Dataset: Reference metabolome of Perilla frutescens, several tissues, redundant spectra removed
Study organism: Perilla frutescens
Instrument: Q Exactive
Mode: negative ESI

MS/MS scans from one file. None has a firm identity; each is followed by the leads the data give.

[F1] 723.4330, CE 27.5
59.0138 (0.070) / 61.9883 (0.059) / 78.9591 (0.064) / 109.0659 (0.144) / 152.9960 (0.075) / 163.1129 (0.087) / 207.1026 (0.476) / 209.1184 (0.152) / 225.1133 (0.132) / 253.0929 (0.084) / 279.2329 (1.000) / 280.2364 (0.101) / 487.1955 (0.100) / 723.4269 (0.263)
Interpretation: Best ion formula, uncertain: C39H63O12-.
Peaks: 59.0138: C2H3O2- | 109.0659: C7H9O- | 163.1129: C11H15O- | 207.1026: C12H15O3- | 209.1184: C12H17O3- | 225.1133: C12H17O4- | 253.0929: C9H17O8- | 279.2329: C18H31O2- | 723.4269: C39H63O12- precursor

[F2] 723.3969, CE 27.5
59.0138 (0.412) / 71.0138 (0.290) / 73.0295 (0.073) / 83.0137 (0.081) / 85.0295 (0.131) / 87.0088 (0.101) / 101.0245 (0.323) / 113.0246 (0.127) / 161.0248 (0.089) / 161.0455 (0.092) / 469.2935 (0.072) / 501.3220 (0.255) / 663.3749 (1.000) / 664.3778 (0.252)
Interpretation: Best ion formula, uncertain: C38H59O13-.
Peaks: 59.0138: C2H3O2- | 71.0138: C3H3O2- | 73.0295: C3H5O2- | 83.0137: C4H3O2- | 85.0295: C4H5O2- | 87.0088: C3H3O3- | 101.0245: C4H5O3- | 113.0246: C5H5O3- | 161.0248: C9H5O3- | 161.0455: C6H9O5- | 501.3220: C30H45O6- | 663.3749: C36H55O11-

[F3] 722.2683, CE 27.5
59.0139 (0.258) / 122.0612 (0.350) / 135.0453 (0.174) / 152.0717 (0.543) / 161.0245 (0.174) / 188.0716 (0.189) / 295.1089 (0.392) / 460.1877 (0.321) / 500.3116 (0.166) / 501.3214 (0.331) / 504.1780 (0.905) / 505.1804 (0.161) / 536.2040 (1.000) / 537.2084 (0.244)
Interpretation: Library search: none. No formula scored well. By mass alone: 152.0717 C8H10NO2-, 122.0612 C7H8NO-, 59.0139 C2H3O2-.

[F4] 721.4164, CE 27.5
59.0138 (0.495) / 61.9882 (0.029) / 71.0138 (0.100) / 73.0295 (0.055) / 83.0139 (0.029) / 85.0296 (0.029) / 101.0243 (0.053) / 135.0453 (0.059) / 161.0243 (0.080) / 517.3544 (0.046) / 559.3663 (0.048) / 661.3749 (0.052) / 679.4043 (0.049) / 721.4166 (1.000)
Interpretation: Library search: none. No formula scored well. By mass alone: 101.0243 C4H5O3-, 85.0296 C4H5O2-, 83.0139 C4H3O2-, 73.0295 C3H5O2-, 71.0138 C3H3O2-, 59.0138 C2H3O2-.

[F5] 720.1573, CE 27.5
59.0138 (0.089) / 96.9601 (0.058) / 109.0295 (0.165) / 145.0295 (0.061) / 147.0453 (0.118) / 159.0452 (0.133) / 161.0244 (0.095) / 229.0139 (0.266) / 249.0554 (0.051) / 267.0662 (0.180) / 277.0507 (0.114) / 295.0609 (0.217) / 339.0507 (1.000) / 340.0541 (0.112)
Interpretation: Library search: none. No formula scored well. By mass alone: 109.0295 C6H5O2-, 59.0138 C2H3O2-.

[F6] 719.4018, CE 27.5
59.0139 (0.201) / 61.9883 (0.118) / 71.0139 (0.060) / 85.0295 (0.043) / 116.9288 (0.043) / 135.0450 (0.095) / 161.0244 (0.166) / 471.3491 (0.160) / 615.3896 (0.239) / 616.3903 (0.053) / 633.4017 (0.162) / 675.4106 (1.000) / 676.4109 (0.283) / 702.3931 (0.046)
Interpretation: Composition C39H59O12-; not identified further.

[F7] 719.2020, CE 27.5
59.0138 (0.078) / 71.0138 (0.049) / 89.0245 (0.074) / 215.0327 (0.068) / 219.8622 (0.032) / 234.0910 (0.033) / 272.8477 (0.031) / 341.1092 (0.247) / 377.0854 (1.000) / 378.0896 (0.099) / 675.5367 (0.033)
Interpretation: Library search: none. No formula scored well. By mass alone: 89.0245 C3H5O3-, 59.0138 C2H3O2-.

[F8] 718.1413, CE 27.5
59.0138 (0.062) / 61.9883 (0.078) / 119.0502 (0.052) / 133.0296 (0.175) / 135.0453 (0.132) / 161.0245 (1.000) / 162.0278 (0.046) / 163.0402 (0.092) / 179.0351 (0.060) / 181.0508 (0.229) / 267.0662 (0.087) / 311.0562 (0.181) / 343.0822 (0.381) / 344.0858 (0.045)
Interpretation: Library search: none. Ranked ion formulas (unconfirmed): C35H28NO16-, score 0.47. By mass alone: 119.0502 C8H7O-, 59.0138 C2H3O2-.

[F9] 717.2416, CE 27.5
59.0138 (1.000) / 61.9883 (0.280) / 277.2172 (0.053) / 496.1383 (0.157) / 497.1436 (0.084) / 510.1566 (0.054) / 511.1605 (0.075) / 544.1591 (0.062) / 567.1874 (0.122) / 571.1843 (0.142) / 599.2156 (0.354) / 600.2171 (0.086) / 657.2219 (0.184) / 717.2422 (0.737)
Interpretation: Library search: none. No formula scored well. Mass differences fit C2H4O2 to 657.2219, C6H10O4 to 571.1843. By mass alone: 59.0138 C2H3O2-.

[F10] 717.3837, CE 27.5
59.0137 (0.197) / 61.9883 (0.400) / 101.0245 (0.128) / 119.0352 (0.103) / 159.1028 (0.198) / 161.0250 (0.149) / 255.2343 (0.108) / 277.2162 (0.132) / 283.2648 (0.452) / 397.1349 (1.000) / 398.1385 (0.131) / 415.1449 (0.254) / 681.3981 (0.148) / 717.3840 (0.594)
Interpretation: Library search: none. No formula scored well. By mass alone: 159.1028 C8H15O3-, 119.0352 C4H7O4-, 101.0245 C4H5O3-, 59.0137 C2H3O2-.

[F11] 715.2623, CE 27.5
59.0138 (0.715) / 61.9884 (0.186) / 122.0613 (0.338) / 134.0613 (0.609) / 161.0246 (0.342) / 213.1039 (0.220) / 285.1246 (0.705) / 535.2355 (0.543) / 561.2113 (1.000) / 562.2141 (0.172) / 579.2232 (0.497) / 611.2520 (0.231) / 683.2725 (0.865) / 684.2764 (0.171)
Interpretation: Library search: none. Ranked ion formulas (unconfirmed): C37H39N4O11-, score 0.13. By mass alone: 122.0613 C7H8NO-, 59.0138 C2H3O2-.

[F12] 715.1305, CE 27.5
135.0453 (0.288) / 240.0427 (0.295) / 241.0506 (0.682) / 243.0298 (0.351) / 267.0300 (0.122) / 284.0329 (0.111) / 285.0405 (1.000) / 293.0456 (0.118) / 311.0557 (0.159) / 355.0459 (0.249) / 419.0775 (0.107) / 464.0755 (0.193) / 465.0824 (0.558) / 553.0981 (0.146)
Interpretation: Best ion formula, uncertain: C36H27O16-.
Peaks: 135.0453: C8H7O2- | 240.0427: C14H8O4-• | 241.0506: C14H9O4- | 243.0298: C13H7O5- | 284.0329: C15H8O6-• | 285.0405: C15H9O6- | 293.0456: C17H9O5- | 355.0459: C18H11O8- | 419.0775: C23H15O8- | 464.0755: C24H16O10-•

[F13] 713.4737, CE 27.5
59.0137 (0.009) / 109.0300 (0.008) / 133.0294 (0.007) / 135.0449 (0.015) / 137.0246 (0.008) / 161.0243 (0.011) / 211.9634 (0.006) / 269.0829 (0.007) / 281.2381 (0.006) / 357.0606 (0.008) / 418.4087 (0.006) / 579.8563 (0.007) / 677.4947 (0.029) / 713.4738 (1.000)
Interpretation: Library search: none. No formula scored well. By mass alone: 109.0300 C6H5O2-, 59.0137 C2H3O2-.

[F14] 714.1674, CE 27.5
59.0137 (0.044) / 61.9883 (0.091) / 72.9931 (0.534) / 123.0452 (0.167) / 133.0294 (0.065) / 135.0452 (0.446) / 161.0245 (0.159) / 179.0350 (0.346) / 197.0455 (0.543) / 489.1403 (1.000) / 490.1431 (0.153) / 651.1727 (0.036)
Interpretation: Best ion formula, uncertain: C33H32NO17-.
Peaks: 59.0137: C2H3O2- | 72.9931: C2HO3- | 123.0452: C7H7O2- | 133.0294: C8H5O2- | 135.0452: C8H7O2- | 161.0245: C9H5O3- | 179.0350: C9H7O4- | 197.0455: C9H9O5- | 489.1403: C24H25O11-

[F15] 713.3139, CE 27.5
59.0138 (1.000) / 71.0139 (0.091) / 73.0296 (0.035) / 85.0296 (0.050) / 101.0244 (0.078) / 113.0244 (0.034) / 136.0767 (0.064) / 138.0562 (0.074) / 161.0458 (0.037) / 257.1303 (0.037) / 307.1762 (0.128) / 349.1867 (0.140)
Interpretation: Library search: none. Ranked ion formulas (unconfirmed): C33H49N2O15-, score 0.31. By mass alone: 138.0562 C7H8NO2-, 136.0767 C8H10NO-, 101.0244 C4H5O3-, 71.0139 C3H3O2-, 59.0138 C2H3O2-.

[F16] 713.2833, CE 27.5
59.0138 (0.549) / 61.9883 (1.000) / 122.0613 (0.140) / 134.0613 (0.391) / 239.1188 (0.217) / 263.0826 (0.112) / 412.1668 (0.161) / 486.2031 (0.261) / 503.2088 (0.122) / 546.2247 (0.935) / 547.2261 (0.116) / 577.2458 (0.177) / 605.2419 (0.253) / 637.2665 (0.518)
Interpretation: Best ion formula, uncertain: C38H41N4O10-.
Peaks: 59.0138: C2H3O2- | 122.0613: C7H8NO- | 134.0613: C8H8NO- | 239.1188: C15H15N2O- | 263.0826: C16H11N2O2- | 412.1668: C25H22N3O3- | 486.2031: C28H28N3O5- | 546.2247: C30H32N3O7- | 637.2665: C36H37N4O7-

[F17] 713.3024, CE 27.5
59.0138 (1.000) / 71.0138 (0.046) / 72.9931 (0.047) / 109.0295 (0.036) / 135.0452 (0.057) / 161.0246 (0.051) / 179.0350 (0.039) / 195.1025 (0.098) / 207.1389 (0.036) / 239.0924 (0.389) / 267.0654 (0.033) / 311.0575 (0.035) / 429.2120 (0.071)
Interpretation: Best ion formula, uncertain: C34H49O16-.
Peaks: 59.0138: C2H3O2- | 71.0138: C3H3O2- | 72.9931: C2HO3- | 135.0452: C8H7O2- | 161.0246: C9H5O3- | 195.1025: C11H15O3- | 239.0924: C12H15O5-

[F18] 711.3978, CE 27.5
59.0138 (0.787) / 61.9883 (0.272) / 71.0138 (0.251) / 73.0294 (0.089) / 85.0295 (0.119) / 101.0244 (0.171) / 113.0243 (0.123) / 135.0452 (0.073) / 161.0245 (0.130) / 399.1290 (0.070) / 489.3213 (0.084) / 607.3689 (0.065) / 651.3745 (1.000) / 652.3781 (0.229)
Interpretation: Composition C37H59O13-; not identified further.
Peaks: 59.0138: C2H3O2- | 71.0138: C3H3O2- | 73.0294: C3H5O2- | 85.0295: C4H5O2- | 101.0244: C4H5O3- | 113.0243: C5H5O3- | 135.0452: C8H7O2- | 161.0245: C9H5O3-

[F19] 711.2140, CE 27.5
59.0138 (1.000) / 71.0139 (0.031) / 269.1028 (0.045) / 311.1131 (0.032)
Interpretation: C32H39O18-; most likely C31H38O16 as [M+HCOO]-. No structure assigned.
Peaks: 59.0138: C2H3O2- | 269.1028: C13H17O6-

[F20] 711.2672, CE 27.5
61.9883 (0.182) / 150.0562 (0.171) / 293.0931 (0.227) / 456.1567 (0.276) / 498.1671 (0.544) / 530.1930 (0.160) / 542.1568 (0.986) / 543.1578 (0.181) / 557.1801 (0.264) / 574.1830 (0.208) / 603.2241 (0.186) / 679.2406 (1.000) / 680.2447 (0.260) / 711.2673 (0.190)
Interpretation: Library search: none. Ranked ion formulas (unconfirmed): C38H39N4O10-, score 0.11.

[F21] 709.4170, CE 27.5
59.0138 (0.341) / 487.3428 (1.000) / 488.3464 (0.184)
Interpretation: Tentatively Rosamultin, CC1CCC2(C(=O)OC3OC(CO)C(O)C(O)C3O)CCC3(C)C(=CCC4C5(C)CC(O)C(O)C(C)(C)C5CCC43C)C2C1(C)O or a related isomer (C36H58O10, [M+CH3COO]-). Likely class: Prenol lipids.
Ranked candidates for C36H58O10 [M+CH3COO]-: 19% Pedunculoside, CC1CCC2(C(=O)OC3OC(CO)C(O)C(O)C3O)CCC3(C)C(=CCC4C5(C)CCC(O)C(C)(CO)C5CCC43C)C2C1(C)O | 17% Arjunglucoside II, CC1(C)CCC2(C(=O)OC3OC(CO)C(O)C(O)C3O)CCC3(C)C(=CCC4C5(C)CC(O)C(O)C(C)(CO)C5CCC43C)C2C1 | 9% Rosamultin, CC1CCC2(C(=O)OC3OC(CO)C(O)C(O)C3O)CCC3(C)C(=CCC4C5(C)CC(O)C(O)C(C)(C)C5CCC43C)C2C1(C)O | 6% CC1(C)CCC2(C(=O)OC3OC(CO)C(O)C(O)C3O)CCC3(C)C(=CCC4C5(C)CC(O)C(O)C(C)(C)C5CCC43C)C2C1O | 3% CC1(C)CCC2(C(=O)OC3OC(CO)C(O)C(O)C3O)CCC3(C)C(=CCC4C5(C)CCC(O)C(C)(CO)C5CCC43C)C2C1O | 46% not listed
Peaks: 59.0138: C2H3O2- | 487.3428: C30H47O5-

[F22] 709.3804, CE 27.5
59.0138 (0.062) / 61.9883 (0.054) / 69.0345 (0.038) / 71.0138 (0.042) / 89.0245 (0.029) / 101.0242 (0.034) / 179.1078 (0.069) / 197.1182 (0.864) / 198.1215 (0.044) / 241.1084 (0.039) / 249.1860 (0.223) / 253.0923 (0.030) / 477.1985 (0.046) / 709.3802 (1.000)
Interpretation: C37H57O13-; most likely C37H58O13 as [M-H]-. No structure assigned.
Peaks: 59.0138: C2H3O2- | 69.0345: C4H5O- | 71.0138: C3H3O2- | 179.1078: C11H15O2- | 197.1182: C11H17O3- | 241.1084: C12H17O5- | 249.1860: C16H25O2- | 477.1985: C21H33O12- | 709.3802: C37H57O13- precursor

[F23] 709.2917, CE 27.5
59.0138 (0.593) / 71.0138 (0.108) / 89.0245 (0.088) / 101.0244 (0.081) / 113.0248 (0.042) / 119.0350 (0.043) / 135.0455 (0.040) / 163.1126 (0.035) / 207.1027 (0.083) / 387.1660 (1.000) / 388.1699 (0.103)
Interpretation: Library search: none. Ranked ion formulas (unconfirmed): C31H49O18-, score 0.71. Under C31H49O18-: fragment formulas: 387.1660 C18H27O9-, 207.1027 C12H15O3-, 135.0455 C8H7O2-, 119.0350 C4H7O4-, 113.0248 C5H5O3-, 101.0244 C4H5O3-, 89.0245 C3H5O3-, 71.0138 C3H3O2-, 59.0138 C2H3O2-.

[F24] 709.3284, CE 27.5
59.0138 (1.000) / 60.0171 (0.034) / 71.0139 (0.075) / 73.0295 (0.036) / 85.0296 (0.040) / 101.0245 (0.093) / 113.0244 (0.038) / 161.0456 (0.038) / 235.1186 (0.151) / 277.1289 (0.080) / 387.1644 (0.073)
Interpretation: Best ion formula, uncertain: C32H53O17-.
Peaks: 59.0138: C2H3O2- | 71.0139: C3H3O2- | 85.0296: C4H5O2- | 101.0245: C4H5O3- | 235.1186: C10H19O6-

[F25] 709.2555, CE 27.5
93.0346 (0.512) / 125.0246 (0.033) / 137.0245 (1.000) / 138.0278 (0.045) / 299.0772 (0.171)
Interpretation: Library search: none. Ranked ion formulas (unconfirmed): C30H45O19-, score 0.88; C35H41N4O10S-, score 0.08. Under C30H45O19-: main product ions: 299.0772 C13H15O8-, 137.0245 C7H5O3-, 93.0346 C6H5O-.

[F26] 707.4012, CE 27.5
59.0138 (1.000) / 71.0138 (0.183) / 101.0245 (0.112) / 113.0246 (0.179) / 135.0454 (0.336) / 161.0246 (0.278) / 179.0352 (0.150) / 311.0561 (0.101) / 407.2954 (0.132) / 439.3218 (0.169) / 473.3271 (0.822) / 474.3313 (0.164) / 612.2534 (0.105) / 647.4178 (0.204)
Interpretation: C38H59O12-; most likely C38H60O12 as [M-H]-. No structure assigned. Likely class: Prenol lipids.
Peaks: 59.0138: C2H3O2- | 71.0138: C3H3O2- | 101.0245: C4H5O3- | 113.0246: C5H5O3- | 135.0454: C8H7O2- | 161.0246: C9H5O3- | 179.0352: C9H7O4- | 311.0561: C17H11O6- | 407.2954: C28H39O2- | 439.3218: C29H43O3- | 473.3271: C29H45O5-

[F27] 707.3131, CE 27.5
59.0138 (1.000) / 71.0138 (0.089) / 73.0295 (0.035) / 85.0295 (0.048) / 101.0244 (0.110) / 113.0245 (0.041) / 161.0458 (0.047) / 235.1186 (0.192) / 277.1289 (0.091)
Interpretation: Best ion formula, uncertain: C32H51O17-.
Peaks: 59.0138: C2H3O2- | 71.0138: C3H3O2- | 85.0295: C4H5O2- | 101.0244: C4H5O3- | 113.0245: C5H5O3- | 161.0458: C6H9O5- | 235.1186: C10H19O6-

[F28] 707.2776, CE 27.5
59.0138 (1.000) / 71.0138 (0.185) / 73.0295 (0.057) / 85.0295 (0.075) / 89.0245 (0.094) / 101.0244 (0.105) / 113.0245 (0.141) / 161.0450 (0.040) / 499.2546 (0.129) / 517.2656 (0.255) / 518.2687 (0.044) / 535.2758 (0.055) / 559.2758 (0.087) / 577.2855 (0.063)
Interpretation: Best ion formula, uncertain: C31H47O18-.
Peaks: 59.0138: C2H3O2- | 71.0138: C3H3O2- | 73.0295: C3H5O2- | 85.0295: C4H5O2- | 89.0245: C3H5O3- | 101.0244: C4H5O3- | 113.0245: C5H5O3- | 161.0450: C6H9O5- | 499.2546: C25H39O10- | 517.2656: C25H41O11- | 535.2758: C25H43O12- | 559.2758: C27H43O12-

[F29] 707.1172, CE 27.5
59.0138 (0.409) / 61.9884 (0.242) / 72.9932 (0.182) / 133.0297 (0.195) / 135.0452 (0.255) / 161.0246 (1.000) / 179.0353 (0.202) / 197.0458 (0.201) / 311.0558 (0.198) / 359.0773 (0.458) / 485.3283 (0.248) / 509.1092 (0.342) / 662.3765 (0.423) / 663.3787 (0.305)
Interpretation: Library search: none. No formula scored well. By mass alone: 72.9932 C2HO3-, 59.0138 C2H3O2-.
